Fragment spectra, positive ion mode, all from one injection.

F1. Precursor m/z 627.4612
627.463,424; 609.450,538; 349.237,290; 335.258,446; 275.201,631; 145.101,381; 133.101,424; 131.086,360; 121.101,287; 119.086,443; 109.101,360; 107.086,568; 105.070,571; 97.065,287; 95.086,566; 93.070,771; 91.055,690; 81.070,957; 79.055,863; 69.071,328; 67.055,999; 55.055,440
Ion formula probably C39H63O6+. Energy setting: 27.5.
Peaks:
55.055 C4H7+
67.055 C5H7+
69.071 C5H9+
79.055 C6H7+
81.070 C6H9+
91.055 C7H7+
93.070 C7H9+
95.086 C7H11+
97.065 C6H9O+
105.070 C8H9+
107.086 C8H11+
109.101 C8H13+
119.086 C9H11+
121.101 C9H13+
131.086 C10H11+
133.101 C10H13+
145.101 C11H13+
275.201 C18H27O2+
335.258 C21H35O3+
349.237 C21H33O4+
609.450 C39H61O5+
627.463 precursor

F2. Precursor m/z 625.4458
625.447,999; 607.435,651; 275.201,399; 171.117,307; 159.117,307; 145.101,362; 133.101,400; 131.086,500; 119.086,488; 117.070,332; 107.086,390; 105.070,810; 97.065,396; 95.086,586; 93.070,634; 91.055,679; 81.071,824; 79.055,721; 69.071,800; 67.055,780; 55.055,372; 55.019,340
Ion formula probably C39H61O6+. Energy setting: 27.5.
Peaks:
55.019 C3H3O+
55.055 C4H7+
67.055 C5H7+
69.071 C5H9+
79.055 C6H7+
81.071 C6H9+
91.055 C7H7+
93.070 C7H9+
95.086 C7H11+
97.065 C6H9O+
105.070 C8H9+
107.086 C8H11+
117.070 C9H9+
119.086 C9H11+
131.086 C10H11+
133.101 C10H13+
145.101 C11H13+
159.117 C12H15+
171.117 C13H15+
275.201 C18H27O2+
607.435 C39H59O5+
625.447 precursor

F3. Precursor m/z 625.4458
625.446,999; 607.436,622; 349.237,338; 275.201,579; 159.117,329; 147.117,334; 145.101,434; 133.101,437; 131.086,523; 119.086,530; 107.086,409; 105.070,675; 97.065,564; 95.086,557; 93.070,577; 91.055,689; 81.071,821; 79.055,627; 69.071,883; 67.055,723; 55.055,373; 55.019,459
Ion formula probably C39H61O6+. Energy setting: 27.5.
Peaks:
55.019 C3H3O+
55.055 C4H7+
67.055 C5H7+
69.071 C5H9+
79.055 C6H7+
81.071 C6H9+
91.055 C7H7+
93.070 C7H9+
95.086 C7H11+
97.065 C6H9O+
105.070 C8H9+
107.086 C8H11+
119.086 C9H11+
131.086 C10H11+
133.101 C10H13+
145.101 C11H13+
147.117 C11H15+
159.117 C12H15+
275.201 C18H27O2+
349.237 C21H33O4+
607.436 C39H59O5+
625.446 precursor

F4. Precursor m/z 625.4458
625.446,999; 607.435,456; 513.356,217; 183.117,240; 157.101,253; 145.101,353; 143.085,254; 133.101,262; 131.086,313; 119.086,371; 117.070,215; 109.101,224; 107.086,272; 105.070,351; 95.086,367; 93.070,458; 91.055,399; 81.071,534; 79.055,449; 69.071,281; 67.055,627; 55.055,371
Ion formula probably C39H61O6+. Energy setting: 27.5.
Peaks:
55.055 C4H7+
67.055 C5H7+
69.071 C5H9+
79.055 C6H7+
81.071 C6H9+
91.055 C7H7+
93.070 C7H9+
95.086 C7H11+
105.070 C8H9+
107.086 C8H11+
109.101 C8H13+
117.070 C9H9+
119.086 C9H11+
131.086 C10H11+
133.101 C10H13+
143.085 C11H11+
145.101 C11H13+
157.101 C12H13+
183.117 C14H15+
513.356 C32H49O5+
607.435 C39H59O5+
625.446 precursor

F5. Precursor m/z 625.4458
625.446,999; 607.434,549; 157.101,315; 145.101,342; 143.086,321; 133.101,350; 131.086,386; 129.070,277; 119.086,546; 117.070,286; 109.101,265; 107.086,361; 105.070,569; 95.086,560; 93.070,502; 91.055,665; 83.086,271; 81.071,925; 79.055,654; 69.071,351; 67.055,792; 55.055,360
Ion formula probably C39H61O6+. Energy setting: 27.5.
Peaks:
55.055 C4H7+
67.055 C5H7+
69.071 C5H9+
79.055 C6H7+
81.071 C6H9+
83.086 C6H11+
91.055 C7H7+
93.070 C7H9+
95.086 C7H11+
105.070 C8H9+
107.086 C8H11+
109.101 C8H13+
117.070 C9H9+
119.086 C9H11+
129.070 C10H9+
131.086 C10H11+
133.101 C10H13+
143.086 C11H11+
145.101 C11H13+
157.101 C12H13+
607.434 C39H59O5+
625.446 precursor

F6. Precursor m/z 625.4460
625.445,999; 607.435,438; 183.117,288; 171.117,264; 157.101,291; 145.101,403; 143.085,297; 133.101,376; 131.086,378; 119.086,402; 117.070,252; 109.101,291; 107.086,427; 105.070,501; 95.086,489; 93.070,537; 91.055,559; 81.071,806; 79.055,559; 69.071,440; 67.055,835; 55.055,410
Ion formula probably C39H61O6+. Energy setting: 27.5.
Peaks:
55.055 C4H7+
67.055 C5H7+
69.071 C5H9+
79.055 C6H7+
81.071 C6H9+
91.055 C7H7+
93.070 C7H9+
95.086 C7H11+
105.070 C8H9+
107.086 C8H11+
109.101 C8H13+
117.070 C9H9+
119.086 C9H11+
131.086 C10H11+
133.101 C10H13+
143.085 C11H11+
145.101 C11H13+
157.101 C12H13+
171.117 C13H15+
183.117 C14H15+
607.435 C39H59O5+
625.445 precursor

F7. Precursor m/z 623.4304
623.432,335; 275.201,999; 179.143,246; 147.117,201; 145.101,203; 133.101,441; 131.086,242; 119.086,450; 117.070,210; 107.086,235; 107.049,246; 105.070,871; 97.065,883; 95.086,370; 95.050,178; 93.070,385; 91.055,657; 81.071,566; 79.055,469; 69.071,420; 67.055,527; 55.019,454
Low-mass fragments fit 147.117 C11H15+, 145.101 C11H13+, 133.101 C10H13+, 131.086 C10H11+, 119.086 C9H11+, 117.070 C9H9+, 107.086 C8H11+, 107.049 C7H7O+, 105.070 C8H9+, 97.065 C6H9O+, 95.086 C7H11+, 95.050 C6H7O+, 93.070 C7H9+, 91.055 C7H7+. Possible markers: 91.055 (benzyl or tropylium). Ranked ion formulas (unconfirmed): C39H59O6+, score 0.48. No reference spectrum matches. Energy setting: 27.5.

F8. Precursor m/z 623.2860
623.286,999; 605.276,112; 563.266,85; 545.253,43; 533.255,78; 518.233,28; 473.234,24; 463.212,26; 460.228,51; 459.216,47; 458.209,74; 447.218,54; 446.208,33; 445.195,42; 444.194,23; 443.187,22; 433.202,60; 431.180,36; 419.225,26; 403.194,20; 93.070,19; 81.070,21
Ion formula probably C36H39N4O6+. Energy setting: 27.5.
Peaks:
81.070 C6H9+
93.070 C7H9+
403.194 C29H25NO+•
419.225 C30H29NO+•
431.180 C34H23+
443.187 C29H23N4O+
446.208 C26H28N3O4+
458.209 C27H28N3O4+
460.228 C32H30NO2+
473.234 C31H29N4O+
518.233 C34H32NO4+
533.255 C33H33N4O3+
545.253 C31H35N3O6+•
563.266 C34H35N4O4+
605.276 C36H37N4O5+
623.286 precursor

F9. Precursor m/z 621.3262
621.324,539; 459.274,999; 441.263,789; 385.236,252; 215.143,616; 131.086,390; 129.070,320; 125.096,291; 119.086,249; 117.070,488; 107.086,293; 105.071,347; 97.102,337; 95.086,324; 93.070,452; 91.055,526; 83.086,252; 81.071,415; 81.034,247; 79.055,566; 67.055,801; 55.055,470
Ion formula probably C33H49O11+. Energy setting: 27.5.
Peaks:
55.055 C4H7+
67.055 C5H7+
79.055 C6H7+
81.034 C5H5O+
81.071 C6H9+
83.086 C6H11+
91.055 C7H7+
93.070 C7H9+
95.086 C7H11+
97.102 C7H13+
105.071 C8H9+
107.086 C8H11+
117.070 C9H9+
119.086 C9H11+
125.096 C8H13O+
129.070 C10H9+
131.086 C10H11+
215.143 C15H19O+
385.236 C24H33O4+
441.263 C27H37O5+
459.274 C27H39O6+
621.324 precursor

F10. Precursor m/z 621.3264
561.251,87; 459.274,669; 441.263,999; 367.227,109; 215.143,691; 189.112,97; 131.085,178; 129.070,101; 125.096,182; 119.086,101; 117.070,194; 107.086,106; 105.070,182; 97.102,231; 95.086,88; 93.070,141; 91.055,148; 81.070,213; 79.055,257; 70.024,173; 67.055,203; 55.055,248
Ion formula probably C33H49O11+. Energy setting: 27.5.
Peaks:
55.055 C4H7+
67.055 C5H7+
79.055 C6H7+
81.070 C6H9+
91.055 C7H7+
93.070 C7H9+
95.086 C7H11+
97.102 C7H13+
105.070 C8H9+
107.086 C8H11+
117.070 C9H9+
119.086 C9H11+
125.096 C8H13O+
129.070 C10H9+
131.085 C10H11+
189.112 C9H17O4+
215.143 C15H19O+
367.227 C24H31O3+
441.263 C27H37O5+
459.274 C27H39O6+

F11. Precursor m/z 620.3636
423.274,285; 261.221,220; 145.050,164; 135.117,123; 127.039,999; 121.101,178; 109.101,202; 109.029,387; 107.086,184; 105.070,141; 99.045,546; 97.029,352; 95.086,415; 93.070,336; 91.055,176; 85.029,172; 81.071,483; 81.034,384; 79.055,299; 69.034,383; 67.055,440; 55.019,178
Tentatively CCC=CCC=CCC=CCCCCCCCC(=O)OCC1OC(CO)(OC2OC(CO)C(O)C(O)C2O)C(O)C1O or a related isomer (C30H50O12, [M+NH4]+). Energy setting: 27.5.
Peaks:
55.019 C3H3O+
67.055 C5H7+
69.034 C4H5O+
79.055 C6H7+
81.034 C5H5O+
81.071 C6H9+
85.029 C4H5O2+
91.055 C7H7+
93.070 C7H9+
95.086 C7H11+
97.029 C5H5O2+
99.045 C5H7O2+
105.070 C8H9+
107.086 C8H11+
109.029 C6H5O2+
109.101 C8H13+
121.101 C9H13+
127.039 C6H7O3+
135.117 C10H15+
145.050 C6H9O4+
261.221 C18H29O+
423.274 C24H39O6+
Candidates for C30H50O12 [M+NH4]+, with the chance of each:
CCC=CCC=CCC=CCCCCCCCC(=O)OCC1OC(CO)(OC2OC(CO)C(O)C(O)C2O)C(O)C1O, p=0.08
CCC=CCC=CCC=CCCCCCCCC(=O)OCC1OC(OC2(CO)OC(CO)C(O)C2O)C(O)C(O)C1O, p=0.07
CCC=CCC=CCC=CCCCCCCCC(=O)OCC1(OC2OC(CO)C(O)C(O)C2O)OC(CO)C(O)C1O, p=0.07
other, p=0.78

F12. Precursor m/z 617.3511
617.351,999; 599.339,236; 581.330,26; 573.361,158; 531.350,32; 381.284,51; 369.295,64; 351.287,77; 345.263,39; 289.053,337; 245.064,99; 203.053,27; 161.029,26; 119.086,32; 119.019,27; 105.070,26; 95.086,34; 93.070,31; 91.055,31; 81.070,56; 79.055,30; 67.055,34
Mass differences fit CO2 to 573.361. Low-mass fragments fit 119.086 C9H11+, 105.070 C8H9+, 95.086 C7H11+, 93.070 C7H9+, 91.055 C7H7+, 81.070 C6H9+, 79.055 C6H7+. No formula scored well. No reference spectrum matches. Energy setting: 27.5.

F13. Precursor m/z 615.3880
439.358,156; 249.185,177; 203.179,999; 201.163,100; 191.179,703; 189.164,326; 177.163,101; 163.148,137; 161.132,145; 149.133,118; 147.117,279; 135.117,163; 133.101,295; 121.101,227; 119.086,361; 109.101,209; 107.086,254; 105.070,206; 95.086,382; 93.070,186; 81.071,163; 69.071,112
Likely Calenduloside E, CC1(C)CCC2(C(=O)O)CCC3(C)C(=CCC4C5(C)CCC(OC6OC(C(=O)O)C(O)C(O)C6O)C(C)(C)C5CCC43C)C2C1 or a close isomer (C36H56O9, [M+H-H2O]+). Energy setting: 27.5.
Peaks:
69.071 C5H9+
81.071 C6H9+
93.070 C7H9+
95.086 C7H11+
105.070 C8H9+
107.086 C8H11+
109.101 C8H13+
119.086 C9H11+
121.101 C9H13+
133.101 C10H13+
135.117 C10H15+
147.117 C11H15+
149.133 C11H17+
161.132 C12H17+
163.148 C12H19+
177.163 C13H21+
189.164 C14H21+
191.179 C14H23+
201.163 C15H21+
203.179 C15H23+
249.185 C16H25O2+
439.358 C30H47O2+
Candidates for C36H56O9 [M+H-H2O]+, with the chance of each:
Calenduloside E, CC1(C)CCC2(C(=O)O)CCC3(C)C(=CCC4C5(C)CCC(OC6OC(C(=O)O)C(O)C(O)C6O)C(C)(C)C5CCC43C)C2C1, p=0.34
CC1(C)CCC2(C(=O)OC3OC(C(=O)O)C(O)C(O)C3O)CCC3(C)C(=CCC4C5(C)CCC(O)C(C)(C)C5CCC43C)C2C1 (in silico), p=0.05
other, p=0.61

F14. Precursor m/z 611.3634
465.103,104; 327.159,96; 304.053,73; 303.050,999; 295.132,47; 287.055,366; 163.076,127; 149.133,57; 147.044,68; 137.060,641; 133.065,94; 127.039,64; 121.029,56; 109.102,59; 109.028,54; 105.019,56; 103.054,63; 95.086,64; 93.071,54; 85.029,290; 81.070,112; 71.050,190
Low-mass fragments fit 149.133 C11H17+, 127.039 C6H7O3+, 109.102 C8H13+, 109.028 C6H5O2+, 105.019 C3H5O4+, 103.054 C8H7+, 95.086 C7H11+, 81.070 C6H9+. No formula scored well. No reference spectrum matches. Energy setting: 27.5.

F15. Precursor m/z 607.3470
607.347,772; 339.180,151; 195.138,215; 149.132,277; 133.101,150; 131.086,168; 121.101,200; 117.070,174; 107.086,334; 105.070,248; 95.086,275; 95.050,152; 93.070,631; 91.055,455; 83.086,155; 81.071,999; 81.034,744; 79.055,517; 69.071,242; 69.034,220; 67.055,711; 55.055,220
Ion formula probably C33H51O10+. Energy setting: 27.5.
Peaks:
55.055 C4H7+
67.055 C5H7+
69.034 C4H5O+
69.071 C5H9+
79.055 C6H7+
81.034 C5H5O+
81.071 C6H9+
83.086 C6H11+
91.055 C7H7+
93.070 C7H9+
95.050 C6H7O+
95.086 C7H11+
105.070 C8H9+
107.086 C8H11+
117.070 C9H9+
121.101 C9H13+
131.086 C10H11+
133.101 C10H13+
149.132 C11H17+
195.138 C12H19O2+
339.180 C18H27O6+
607.347 precursor

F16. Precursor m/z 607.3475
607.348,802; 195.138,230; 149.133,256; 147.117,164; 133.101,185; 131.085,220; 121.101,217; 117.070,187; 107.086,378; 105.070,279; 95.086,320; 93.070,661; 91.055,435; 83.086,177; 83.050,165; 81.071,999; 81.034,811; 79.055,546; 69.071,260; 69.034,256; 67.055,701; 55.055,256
Ion formula probably C33H51O10+. Energy setting: 27.5.
Peaks:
55.055 C4H7+
67.055 C5H7+
69.034 C4H5O+
69.071 C5H9+
79.055 C6H7+
81.034 C5H5O+
81.071 C6H9+
83.050 C5H7O+
83.086 C6H11+
91.055 C7H7+
93.070 C7H9+
95.086 C7H11+
105.070 C8H9+
107.086 C8H11+
117.070 C9H9+
121.101 C9H13+
131.085 C10H11+
133.101 C10H13+
147.117 C11H15+
149.133 C11H17+
195.138 C12H19O2+
607.348 precursor

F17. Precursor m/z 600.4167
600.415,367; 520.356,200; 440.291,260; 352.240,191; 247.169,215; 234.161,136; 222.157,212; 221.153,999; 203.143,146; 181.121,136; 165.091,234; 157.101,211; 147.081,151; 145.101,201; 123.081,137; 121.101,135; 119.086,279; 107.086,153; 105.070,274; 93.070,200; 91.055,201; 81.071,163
Low-mass fragments fit 165.091 C10H13O2+, 157.101 C12H13+, 145.101 C11H13+, 123.081 C8H11O+, 121.101 C9H13+, 119.086 C9H11+, 107.086 C8H11+, 105.070 C8H9+, 93.070 C7H9+. No formula scored well. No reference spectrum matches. Energy setting: 27.5.

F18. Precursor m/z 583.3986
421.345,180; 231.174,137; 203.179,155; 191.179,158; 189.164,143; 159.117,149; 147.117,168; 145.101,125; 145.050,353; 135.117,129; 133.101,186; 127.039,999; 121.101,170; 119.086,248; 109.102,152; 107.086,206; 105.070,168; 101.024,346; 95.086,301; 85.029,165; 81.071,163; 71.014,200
Ion formula probably C36H55O6+. Energy setting: 27.5.
Peaks:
71.014 C3H3O2+
81.071 C6H9+
85.029 C4H5O2+
95.086 C7H11+
101.024 C4H5O3+
105.070 C8H9+
107.086 C8H11+
109.102 C8H13+
119.086 C9H11+
121.101 C9H13+
127.039 C6H7O3+
133.101 C10H13+
135.117 C10H15+
145.050 C6H9O4+
145.101 C11H13+
147.117 C11H15+
159.117 C12H15+
189.164 C14H21+
191.179 C14H23+
203.179 C15H23+
231.174 C16H23O+
421.345 C30H45O+

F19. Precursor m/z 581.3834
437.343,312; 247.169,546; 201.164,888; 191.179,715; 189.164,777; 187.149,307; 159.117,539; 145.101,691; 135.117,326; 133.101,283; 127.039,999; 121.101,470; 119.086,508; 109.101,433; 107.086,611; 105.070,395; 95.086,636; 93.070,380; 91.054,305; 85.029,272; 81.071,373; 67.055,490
Ion formula probably C36H53O6+. Energy setting: 27.5.
Peaks:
67.055 C5H7+
81.071 C6H9+
85.029 C4H5O2+
91.054 C7H7+
93.070 C7H9+
95.086 C7H11+
105.070 C8H9+
107.086 C8H11+
109.101 C8H13+
119.086 C9H11+
121.101 C9H13+
127.039 C6H7O3+
133.101 C10H13+
135.117 C10H15+
145.101 C11H13+
159.117 C12H15+
187.149 C14H19+
189.164 C14H21+
191.179 C14H23+
201.164 C15H21+
247.169 C16H23O2+

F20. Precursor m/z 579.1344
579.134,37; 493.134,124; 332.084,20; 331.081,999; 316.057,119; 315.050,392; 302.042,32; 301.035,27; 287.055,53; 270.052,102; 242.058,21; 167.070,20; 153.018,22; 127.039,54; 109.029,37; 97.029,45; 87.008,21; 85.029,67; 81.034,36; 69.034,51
Likely tricin 7-(6-malonylglucoside), COc1cc(-c2cc(=O)c3c(O)cc(OC4OC(COC(=O)CC(=O)O)C(O)C(O)C4O)cc3o2)cc(OC)c1O or a close isomer (C26H26O15, [M+H]+). Likely class: Flavonoids. Energy setting: 27.5.
Peaks:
69.034 C4H5O+
85.029 C4H5O2+
97.029 C5H5O2+
127.039 C6H7O3+
270.052 C15H10O5+•
287.055 C15H11O6+
315.050 C16H11O7+
316.057 C16H12O7+•
331.081 C17H15O7+
493.134 C23H25O12+
579.134 precursor
Candidates, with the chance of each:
COc1cc(-c2[o+]c3cc(O)cc(O)c3cc2OC2OC(COC(=O)CC(=O)O)C(O)C(O)C2O)cc(OC)c1O as [M]+, p=0.19
tricin 7-(6-malonylglucoside), COc1cc(-c2cc(=O)c3c(O)cc(OC4OC(COC(=O)CC(=O)O)C(O)C(O)C4O)cc3o2)cc(OC)c1O as [M+H]+, p=0.10
other, p=0.71

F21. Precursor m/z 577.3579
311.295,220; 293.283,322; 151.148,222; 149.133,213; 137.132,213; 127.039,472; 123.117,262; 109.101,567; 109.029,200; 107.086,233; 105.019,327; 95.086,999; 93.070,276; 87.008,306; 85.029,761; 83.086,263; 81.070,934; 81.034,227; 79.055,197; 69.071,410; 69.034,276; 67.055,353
Low-mass fragments fit 151.148 C11H19+, 149.133 C11H17+, 137.132 C10H17+, 127.039 C6H7O3+, 123.117 C9H15+, 109.101 C8H13+, 109.029 C6H5O2+, 107.086 C8H11+, 105.019 C3H5O4+, 95.086 C7H11+, 93.070 C7H9+, 87.008 C3H3O3+, 81.070 C6H9+, 81.034 C5H5O+. No formula scored well. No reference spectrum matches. Energy setting: 27.5.

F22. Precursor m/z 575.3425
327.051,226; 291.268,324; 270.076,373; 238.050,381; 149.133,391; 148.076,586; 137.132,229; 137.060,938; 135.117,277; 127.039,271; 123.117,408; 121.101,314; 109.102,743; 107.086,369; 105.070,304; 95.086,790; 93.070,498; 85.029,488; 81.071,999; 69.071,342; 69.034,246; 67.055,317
Low-mass fragments fit 149.133 C11H17+, 137.132 C10H17+, 135.117 C10H15+, 127.039 C6H7O3+, 123.117 C9H15+, 121.101 C9H13+, 109.102 C8H13+, 107.086 C8H11+, 105.070 C8H9+, 95.086 C7H11+, 93.070 C7H9+, 85.029 C4H5O2+. No formula scored well. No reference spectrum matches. Energy setting: 27.5.

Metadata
Species named by the depositors: Sesbania cannabina
Mass spectrometer: Q Exactive
Dataset: Reference metabolome of Sesbania cannabina, several tissues, redundant spectra removed
